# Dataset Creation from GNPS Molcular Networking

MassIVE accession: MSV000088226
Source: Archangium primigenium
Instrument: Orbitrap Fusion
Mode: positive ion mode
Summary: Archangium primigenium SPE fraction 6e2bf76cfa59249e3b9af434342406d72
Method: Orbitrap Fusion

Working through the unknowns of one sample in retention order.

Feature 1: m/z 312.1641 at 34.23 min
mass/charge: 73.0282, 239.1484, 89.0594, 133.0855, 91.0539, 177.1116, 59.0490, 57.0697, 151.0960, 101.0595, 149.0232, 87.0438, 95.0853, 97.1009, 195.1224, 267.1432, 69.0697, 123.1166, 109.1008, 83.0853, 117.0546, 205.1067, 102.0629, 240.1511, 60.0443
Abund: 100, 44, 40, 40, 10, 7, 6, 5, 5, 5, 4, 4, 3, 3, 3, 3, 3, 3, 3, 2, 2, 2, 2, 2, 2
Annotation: Likely formula C12H22O8 ([M+NH4]+, ion C12H26NO8+).
Possible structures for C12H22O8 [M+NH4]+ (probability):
  0.14 O=COCCOCCOCCOCCOCCOC=O (in silico)
  0.07 O=C(O)CCOCCOCCOCCOCCC(=O)O
  0.79 not listed
Assigned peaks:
  57.0697 C4H9+
  59.0490 C3H7O+
  73.0282 C3H5O2+
  89.0594 C4H9O2+
  91.0539 C7H7+
  101.0595 C5H9O2+
  151.0960 C6H15O4+
  177.1116 C8H17O4+
  239.1484 C10H23O6+ loss of C2H3NO2

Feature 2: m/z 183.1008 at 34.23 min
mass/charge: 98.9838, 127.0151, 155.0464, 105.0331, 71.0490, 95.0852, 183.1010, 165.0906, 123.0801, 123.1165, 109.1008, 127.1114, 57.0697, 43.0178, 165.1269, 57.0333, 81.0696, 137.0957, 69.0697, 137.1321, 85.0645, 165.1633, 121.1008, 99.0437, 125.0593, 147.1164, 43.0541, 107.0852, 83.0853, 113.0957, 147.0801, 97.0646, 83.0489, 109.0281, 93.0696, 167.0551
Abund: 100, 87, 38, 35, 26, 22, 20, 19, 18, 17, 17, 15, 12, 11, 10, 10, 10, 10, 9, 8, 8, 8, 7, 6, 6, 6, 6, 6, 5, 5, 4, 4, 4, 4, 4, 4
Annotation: Likely formula C10H14O3 ([M+H]+, ion C10H15O3+).

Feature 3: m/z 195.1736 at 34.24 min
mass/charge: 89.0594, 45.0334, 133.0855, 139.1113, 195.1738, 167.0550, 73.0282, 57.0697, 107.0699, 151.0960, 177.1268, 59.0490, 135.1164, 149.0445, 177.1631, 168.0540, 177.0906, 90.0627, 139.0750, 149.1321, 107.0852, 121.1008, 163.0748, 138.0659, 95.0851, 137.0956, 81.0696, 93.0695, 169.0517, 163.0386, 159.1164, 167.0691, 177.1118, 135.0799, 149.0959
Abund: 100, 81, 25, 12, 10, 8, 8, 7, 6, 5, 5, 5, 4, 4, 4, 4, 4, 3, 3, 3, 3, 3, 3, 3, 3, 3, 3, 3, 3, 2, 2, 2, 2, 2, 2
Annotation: Likely formula C13H22O ([M+H]+, ion C13H23O+).

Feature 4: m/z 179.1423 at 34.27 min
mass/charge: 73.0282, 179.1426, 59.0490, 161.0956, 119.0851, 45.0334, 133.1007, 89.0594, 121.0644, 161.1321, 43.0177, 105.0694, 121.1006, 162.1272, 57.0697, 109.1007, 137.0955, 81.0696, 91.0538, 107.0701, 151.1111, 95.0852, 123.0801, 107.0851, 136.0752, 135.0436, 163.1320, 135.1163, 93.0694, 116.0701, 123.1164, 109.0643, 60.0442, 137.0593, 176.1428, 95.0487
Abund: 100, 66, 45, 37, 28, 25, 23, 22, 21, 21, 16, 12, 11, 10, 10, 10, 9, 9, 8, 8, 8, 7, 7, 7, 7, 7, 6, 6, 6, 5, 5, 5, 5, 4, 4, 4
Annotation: Likely formula C12H18O ([M+H]+, ion C12H19O+).
Assigned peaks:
  43.0177 C2H3O+
  45.0334 C2H5O+
  57.0697 C4H9+
  59.0490 C3H7O+
  81.0696 C6H9+ loss of C6H10O
  91.0538 C7H7+ loss of C5H12O
  93.0694 C7H9+ loss of C5H10O
  95.0852 C7H11+ loss of C5H8O
  105.0694 C8H9+ loss of C4H10O
  107.0851 C8H11+ loss of C4H8O
  109.0643 C7H9O+ loss of C5H10
  109.1007 C8H13+ loss of C4H6O
  119.0851 C9H11+ loss of C3H8O
  121.0644 C8H9O+ loss of C4H10
  121.1006 C9H13+ loss of C3H6O
  123.0801 C8H11O+ loss of C4H8
  123.1164 C9H15+ loss of C3H4O
  135.1163 C10H15+ loss of C2H4O
  137.0955 C9H13O+ loss of C3H6
  151.1111 C10H15O+ loss of C2H4
  161.1321 C12H17+ loss of H2O
  179.1426 C12H19O+ (precursor)

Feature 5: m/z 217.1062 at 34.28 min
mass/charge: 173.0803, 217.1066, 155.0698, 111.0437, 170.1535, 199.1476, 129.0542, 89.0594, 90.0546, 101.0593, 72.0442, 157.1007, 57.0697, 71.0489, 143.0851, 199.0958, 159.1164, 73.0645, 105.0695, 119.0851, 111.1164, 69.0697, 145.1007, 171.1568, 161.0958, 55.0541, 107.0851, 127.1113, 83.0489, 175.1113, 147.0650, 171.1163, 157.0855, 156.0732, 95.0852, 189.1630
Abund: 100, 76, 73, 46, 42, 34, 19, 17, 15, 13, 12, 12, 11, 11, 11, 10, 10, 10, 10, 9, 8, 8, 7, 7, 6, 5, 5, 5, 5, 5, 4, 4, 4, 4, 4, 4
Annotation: Tentative composition C10H17O5+.
Possible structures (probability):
  0.11 Lactone G (AA-DEG), O=C1CCCCC(=O)OCCOCCO1 as [M+H]+
  0.03 bis(2-hydroxyethyl) hexanedioate, O=C(CCCCC(=O)OCCO)OCCO as [M+H-H2O]+
  0.86 not listed
Assigned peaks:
  55.0541 C4H7+
  57.0697 C4H9+
  69.0697 C5H9+
  71.0489 C4H7O+
  73.0645 C4H9O+
  83.0489 C5H7O+
  89.0594 C4H9O2+
  101.0593 C5H9O2+
  105.0695 C8H9+
  107.0851 C8H11+
  111.0437 C6H7O2+
  111.1164 C8H15+
  119.0851 C9H11+ loss of CH6O5
  127.1113 C8H15O+ loss of C2H2O4
  129.0542 C6H9O3+ loss of C4H8O2
  147.0650 C6H11O4+ loss of C4H6O
  155.0698 C8H11O3+ loss of C2H6O2
  157.0855 C8H13O3+ loss of C2H4O2
  173.0803 C8H13O4+ loss of C2H4O
  199.0958 C10H15O4+ loss of H2O
  217.1066 C10H17O5+ (precursor)

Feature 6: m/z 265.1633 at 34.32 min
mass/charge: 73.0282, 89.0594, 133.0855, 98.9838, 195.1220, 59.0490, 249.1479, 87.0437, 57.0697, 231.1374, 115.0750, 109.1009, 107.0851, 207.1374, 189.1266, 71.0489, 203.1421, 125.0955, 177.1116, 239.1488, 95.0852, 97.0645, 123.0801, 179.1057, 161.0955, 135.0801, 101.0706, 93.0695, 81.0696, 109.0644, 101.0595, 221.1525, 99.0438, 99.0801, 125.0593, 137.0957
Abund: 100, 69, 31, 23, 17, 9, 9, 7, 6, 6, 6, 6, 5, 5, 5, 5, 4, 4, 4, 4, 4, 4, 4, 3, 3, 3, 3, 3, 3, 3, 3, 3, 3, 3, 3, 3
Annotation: Likely formula C12H24O6 ([M+H]+, ion C12H25O6+).
Assigned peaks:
  57.0697 C4H9+
  59.0490 C3H7O+
  71.0489 C4H7O+
  73.0282 C3H5O2+
  87.0437 C4H7O2+
  89.0594 C4H9O2+
  95.0852 C7H11+
  107.0851 C8H11+
  109.1009 C8H13+
  115.0750 C6H11O2+
  125.0955 C8H13O+
  177.1116 C8H17O4+ loss of C4H8O2
  195.1220 C8H19O5+ loss of C4H6O
  239.1488 C10H23O6+ loss of C2H2

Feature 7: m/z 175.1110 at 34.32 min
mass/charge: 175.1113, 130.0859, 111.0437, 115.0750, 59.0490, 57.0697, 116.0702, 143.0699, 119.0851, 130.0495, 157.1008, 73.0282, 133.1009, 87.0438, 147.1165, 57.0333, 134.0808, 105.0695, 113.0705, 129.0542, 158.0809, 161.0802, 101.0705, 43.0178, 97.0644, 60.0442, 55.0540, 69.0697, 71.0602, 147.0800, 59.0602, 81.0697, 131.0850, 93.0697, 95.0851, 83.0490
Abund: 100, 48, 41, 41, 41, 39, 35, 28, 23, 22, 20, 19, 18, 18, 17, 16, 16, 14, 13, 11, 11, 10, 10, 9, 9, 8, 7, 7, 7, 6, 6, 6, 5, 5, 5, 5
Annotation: Tentative composition C12H15O+.

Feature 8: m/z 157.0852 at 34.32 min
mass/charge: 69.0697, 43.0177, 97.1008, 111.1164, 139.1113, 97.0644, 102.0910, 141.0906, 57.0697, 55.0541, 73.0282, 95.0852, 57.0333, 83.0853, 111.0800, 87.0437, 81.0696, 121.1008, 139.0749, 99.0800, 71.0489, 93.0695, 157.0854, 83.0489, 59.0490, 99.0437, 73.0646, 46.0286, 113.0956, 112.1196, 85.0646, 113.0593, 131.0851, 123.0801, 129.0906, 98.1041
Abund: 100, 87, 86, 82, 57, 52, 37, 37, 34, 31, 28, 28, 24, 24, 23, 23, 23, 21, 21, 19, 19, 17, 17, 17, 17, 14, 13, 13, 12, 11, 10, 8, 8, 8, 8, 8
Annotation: Likely formula C8H12O3 ([M+H]+, ion C8H13O3+).
Assigned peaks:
  43.0177 C2H3O+
  55.0541 C4H7+
  57.0333 C3H5O+
  57.0697 C4H9+
  59.0490 C3H7O+ loss of C5H6O2
  69.0697 C5H9+ loss of C3H4O3
  71.0489 C4H7O+ loss of C4H6O2
  73.0282 C3H5O2+ loss of C5H8O
  73.0646 C4H9O+ loss of C4H4O2
  81.0696 C6H9+ loss of C2H4O3
  83.0489 C5H7O+ loss of C3H6O2
  83.0853 C6H11+ loss of C2H2O3
  85.0646 C5H9O+ loss of C3H4O2
  87.0437 C4H7O2+ loss of C4H6O
  93.0695 C7H9+ loss of CH2O2 + H2O
  95.0852 C7H11+ loss of CH2O3
  97.0644 C6H9O+ loss of C2H4O2
  99.0437 C5H7O2+ loss of C3H6O
  99.0800 C6H11O+ loss of C2H2O2
  111.0800 C7H11O+ loss of CH2O2
  113.0593 C6H9O2+ loss of C2H4O
  113.0956 C7H13O+ loss of CO2
  129.0906 C7H13O2+ loss of CO
  139.0749 C8H11O2+ loss of H2O
  157.0854 C8H13O3+ (precursor)

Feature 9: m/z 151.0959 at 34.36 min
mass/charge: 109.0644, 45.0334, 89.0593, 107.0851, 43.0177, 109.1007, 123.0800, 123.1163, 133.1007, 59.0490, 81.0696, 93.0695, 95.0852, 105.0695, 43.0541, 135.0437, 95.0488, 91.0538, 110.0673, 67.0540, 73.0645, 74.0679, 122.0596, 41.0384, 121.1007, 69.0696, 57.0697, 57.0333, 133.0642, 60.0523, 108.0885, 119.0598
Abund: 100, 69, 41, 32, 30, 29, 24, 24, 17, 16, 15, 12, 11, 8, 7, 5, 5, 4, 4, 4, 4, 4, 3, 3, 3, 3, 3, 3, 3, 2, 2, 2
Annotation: Likely formula C6H14O4 ([M+H]+, ion C6H15O4+).

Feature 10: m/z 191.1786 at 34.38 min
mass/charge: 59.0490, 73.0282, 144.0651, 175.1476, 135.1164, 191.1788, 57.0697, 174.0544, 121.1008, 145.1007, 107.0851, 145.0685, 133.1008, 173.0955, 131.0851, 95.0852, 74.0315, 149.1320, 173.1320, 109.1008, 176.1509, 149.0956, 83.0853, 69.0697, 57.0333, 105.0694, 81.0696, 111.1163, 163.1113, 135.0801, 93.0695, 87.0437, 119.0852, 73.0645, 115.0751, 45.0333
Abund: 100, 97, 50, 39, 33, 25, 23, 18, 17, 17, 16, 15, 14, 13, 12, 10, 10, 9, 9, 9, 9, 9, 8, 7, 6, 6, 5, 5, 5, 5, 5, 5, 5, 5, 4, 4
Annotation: The ion is C14H23+. Another ion of the same compound would help confirm this. Some main peaks are unassigned, so the spectrum may be mixed.

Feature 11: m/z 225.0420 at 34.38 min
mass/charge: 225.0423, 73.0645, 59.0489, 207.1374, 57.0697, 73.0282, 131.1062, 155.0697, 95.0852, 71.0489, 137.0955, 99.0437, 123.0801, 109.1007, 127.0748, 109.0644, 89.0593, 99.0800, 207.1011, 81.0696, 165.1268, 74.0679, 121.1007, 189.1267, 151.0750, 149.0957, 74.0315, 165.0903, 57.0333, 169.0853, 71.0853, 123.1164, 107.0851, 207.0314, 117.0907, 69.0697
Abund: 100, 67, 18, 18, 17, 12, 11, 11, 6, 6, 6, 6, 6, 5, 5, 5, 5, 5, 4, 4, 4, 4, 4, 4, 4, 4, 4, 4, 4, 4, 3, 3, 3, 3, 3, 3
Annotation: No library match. Formula candidates: C7H13O6S+ (63% of fragment height). Top candidate: [M+H]+ of C7H12O6S. If C7H13O6S+: main product ions: 207.0314 C7H11O5S+, 127.0748 C7H11O2+, 117.0907 C6H13O2+, 109.0644 C7H9O+, 99.0800 C6H11O+, 99.0437 C5H7O2+, 95.0852 C7H11+, 89.0593 C4H9O2+, 81.0696 C6H9+, 73.0645 C4H9O+, 73.0282 C3H5O2+, 71.0853 C5H11+, 71.0489 C4H7O+, 69.0697 C5H9+, 59.0489 C3H7O+, 57.0697 C4H9+, 57.0333 C3H5O+.

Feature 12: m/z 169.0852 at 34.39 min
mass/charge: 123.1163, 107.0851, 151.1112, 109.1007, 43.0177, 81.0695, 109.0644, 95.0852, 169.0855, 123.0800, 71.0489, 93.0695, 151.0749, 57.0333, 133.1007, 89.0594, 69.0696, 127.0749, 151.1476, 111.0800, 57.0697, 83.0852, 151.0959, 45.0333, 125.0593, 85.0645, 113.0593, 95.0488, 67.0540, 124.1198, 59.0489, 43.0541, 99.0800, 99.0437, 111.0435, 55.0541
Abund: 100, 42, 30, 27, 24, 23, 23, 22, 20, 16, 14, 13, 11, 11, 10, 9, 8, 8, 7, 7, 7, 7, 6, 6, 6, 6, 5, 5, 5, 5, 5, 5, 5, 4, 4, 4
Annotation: Likely formula C9H12O3 ([M+H]+, ion C9H13O3+).
Assigned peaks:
  43.0177 C2H3O+
  43.0541 C3H7+
  45.0333 C2H5O+
  55.0541 C4H7+
  57.0333 C3H5O+
  57.0697 C4H9+
  59.0489 C3H7O+
  67.0540 C5H7+
  69.0696 C5H9+
  71.0489 C4H7O+ loss of C5H6O2
  81.0695 C6H9+ loss of C3H4O3
  83.0852 C6H11+ loss of C3H2O3
  85.0645 C5H9O+ loss of C4H4O2
  89.0594 C4H9O2+ loss of C5H4O
  93.0695 C7H9+ loss of C2H4O3
  95.0488 C6H7O+ loss of C3H6O2
  95.0852 C7H11+ loss of C2H2O3
  99.0437 C5H7O2+ loss of C4H6O
  99.0800 C6H11O+ loss of C3H2O2
  107.0851 C8H11+ loss of CH2O3
  109.0644 C7H9O+ loss of C2H4O2
  111.0435 C6H7O2+ loss of C3H6O
  111.0800 C7H11O+ loss of C2H2O2
  113.0593 C6H9O2+ loss of C3H4O
  123.0800 C8H11O+ loss of CH2O2
  125.0593 C7H9O2+ loss of C2H4O
  127.0749 C7H11O2+ loss of C2H2O
  151.0749 C9H11O2+ loss of H2O
  169.0855 C9H13O3+ (precursor)

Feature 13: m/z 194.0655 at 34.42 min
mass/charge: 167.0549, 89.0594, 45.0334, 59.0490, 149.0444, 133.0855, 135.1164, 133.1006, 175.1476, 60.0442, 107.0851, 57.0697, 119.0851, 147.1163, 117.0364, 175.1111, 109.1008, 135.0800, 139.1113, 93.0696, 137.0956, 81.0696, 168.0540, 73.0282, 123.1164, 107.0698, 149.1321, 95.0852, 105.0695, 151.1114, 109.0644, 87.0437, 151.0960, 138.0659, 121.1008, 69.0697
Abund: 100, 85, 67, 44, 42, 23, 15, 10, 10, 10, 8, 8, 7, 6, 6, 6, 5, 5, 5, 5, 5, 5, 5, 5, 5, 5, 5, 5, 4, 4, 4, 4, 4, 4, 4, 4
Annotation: Reads as magnesium adduct ion (MgC8H12NO3+).

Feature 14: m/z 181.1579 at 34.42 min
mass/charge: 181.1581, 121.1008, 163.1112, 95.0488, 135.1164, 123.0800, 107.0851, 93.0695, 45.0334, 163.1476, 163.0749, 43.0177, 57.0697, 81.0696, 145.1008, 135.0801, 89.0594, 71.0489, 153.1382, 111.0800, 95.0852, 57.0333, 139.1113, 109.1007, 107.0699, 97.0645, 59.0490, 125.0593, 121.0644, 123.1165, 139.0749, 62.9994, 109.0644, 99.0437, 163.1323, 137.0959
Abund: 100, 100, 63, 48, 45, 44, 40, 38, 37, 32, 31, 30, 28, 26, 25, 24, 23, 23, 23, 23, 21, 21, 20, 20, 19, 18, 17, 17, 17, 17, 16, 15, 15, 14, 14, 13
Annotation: Likely formula C12H20O ([M+H]+, ion C12H21O+).
Assigned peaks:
  43.0177 C2H3O+
  45.0334 C2H5O+
  57.0333 C3H5O+
  57.0697 C4H9+
  59.0490 C3H7O+
  71.0489 C4H7O+
  81.0696 C6H9+
  93.0695 C7H9+ loss of C5H12O
  95.0488 C6H7O+ loss of C6H14
  95.0852 C7H11+ loss of C5H10O
  97.0645 C6H9O+ loss of C6H12
  107.0851 C8H11+ loss of C4H10O
  109.0644 C7H9O+ loss of C5H12
  109.1007 C8H13+ loss of C4H8O
  111.0800 C7H11O+ loss of C5H10
  121.1008 C9H13+ loss of C3H8O
  123.0800 C8H11O+ loss of C4H10
  123.1165 C9H15+ loss of C3H6O
  135.1164 C10H15+ loss of C2H6O
  137.0959 C9H13O+ loss of C3H8
  139.1113 C9H15O+ loss of C3H6
  163.1476 C12H19+ loss of H2O
  181.1581 C12H21O+ (precursor)

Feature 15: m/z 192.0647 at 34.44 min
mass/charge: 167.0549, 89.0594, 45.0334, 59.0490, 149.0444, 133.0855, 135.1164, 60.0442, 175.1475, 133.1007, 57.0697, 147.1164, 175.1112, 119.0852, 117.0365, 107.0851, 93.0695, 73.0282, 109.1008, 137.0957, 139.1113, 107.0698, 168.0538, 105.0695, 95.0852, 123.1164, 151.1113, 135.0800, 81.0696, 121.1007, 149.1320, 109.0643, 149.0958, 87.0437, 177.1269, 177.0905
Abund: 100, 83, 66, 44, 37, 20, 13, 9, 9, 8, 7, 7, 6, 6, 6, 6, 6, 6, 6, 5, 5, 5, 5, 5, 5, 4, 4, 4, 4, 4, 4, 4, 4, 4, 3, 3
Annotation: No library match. Formula: undetermined. Small ions: 149.0444 C5H9O5+, 93.0695 C7H9+, 89.0594 C4H9O2+, 73.0282 C3H5O2+, 60.0442 C2H6NO+, 59.0490 C3H7O+, 57.0697 C4H9+, 45.0334 C2H5O+.

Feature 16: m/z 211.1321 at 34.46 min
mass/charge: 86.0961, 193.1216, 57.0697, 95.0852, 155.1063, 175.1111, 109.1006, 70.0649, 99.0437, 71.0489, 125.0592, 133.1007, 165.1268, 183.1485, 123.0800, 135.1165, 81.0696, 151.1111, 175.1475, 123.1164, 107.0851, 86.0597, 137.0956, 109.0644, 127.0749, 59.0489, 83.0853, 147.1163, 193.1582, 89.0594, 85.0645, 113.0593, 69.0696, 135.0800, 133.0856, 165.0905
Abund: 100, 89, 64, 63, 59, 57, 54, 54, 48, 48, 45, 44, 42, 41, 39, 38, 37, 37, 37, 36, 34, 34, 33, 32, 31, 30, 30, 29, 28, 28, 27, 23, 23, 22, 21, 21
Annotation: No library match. Formula: undetermined. Neutral losses: H2O to 193.1216, 2 H2O to 175.1111, CH2O2 to 165.1268, C2H4O2 to 151.1111. Small ions: 165.1268 C11H17O+, 165.0905 C10H13O2+, 155.1063 C9H15O2+, 151.1111 C10H15O+, 147.1163 C11H15+, 137.0956 C9H13O+, 135.1165 C10H15+, 135.0800 C9H11O+, 127.0749 C7H11O2+, 125.0592 C7H9O2+, 123.1164 C9H15+, 123.0800 C8H11O+, 113.0593 C6H9O2+, 109.1006 C8H13+, 109.0644 C7H9O+, 107.0851 C8H11+, 99.0437 C5H7O2+, 95.0852 C7H11+, 89.0594 C4H9O2+, 86.0961 C5H12N+, 85.0645 C5H9O+, 83.0853 C6H11+, 81.0696 C6H9+, 71.0489 C4H7O+, 69.0696 C5H9+, 59.0489 C3H7O+, 57.0697 C4H9+.
